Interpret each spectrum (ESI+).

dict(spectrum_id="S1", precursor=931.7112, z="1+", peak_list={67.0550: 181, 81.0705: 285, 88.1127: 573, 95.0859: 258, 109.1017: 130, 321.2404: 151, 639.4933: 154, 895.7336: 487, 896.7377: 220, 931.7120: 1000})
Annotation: Low-mass fragments fit 109.1017 C8H13+, 95.0859 C7H11+, 88.1127 C5H14N+, 81.0705 C6H9+, 67.0550 C5H7+. Retention 12.0 min.

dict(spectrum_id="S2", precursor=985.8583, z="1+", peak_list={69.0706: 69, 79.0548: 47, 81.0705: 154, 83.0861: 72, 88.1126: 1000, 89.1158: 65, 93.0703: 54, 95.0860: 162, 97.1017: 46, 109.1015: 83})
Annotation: Low-mass fragments fit 109.1015 C8H13+, 95.0860 C7H11+, 93.0703 C7H9+, 88.1126 C5H14N+, 83.0861 C6H11+, 81.0705 C6H9+, 69.0706 C5H9+. Retention 12.0 min.

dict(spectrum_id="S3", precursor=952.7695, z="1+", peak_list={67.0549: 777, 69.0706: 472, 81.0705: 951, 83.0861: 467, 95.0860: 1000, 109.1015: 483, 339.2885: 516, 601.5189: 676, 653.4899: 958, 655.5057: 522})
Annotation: Low-mass fragments fit 109.1015 C8H13+, 95.0860 C7H11+, 83.0861 C6H11+, 81.0705 C6H9+, 69.0706 C5H9+, 67.0549 C5H7+. Retention 12.0 min.

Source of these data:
Organism: Homo sapiens
Run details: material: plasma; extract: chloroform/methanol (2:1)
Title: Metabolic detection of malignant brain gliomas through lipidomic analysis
Keywords: Malignant brain gliomas, Lipidomics
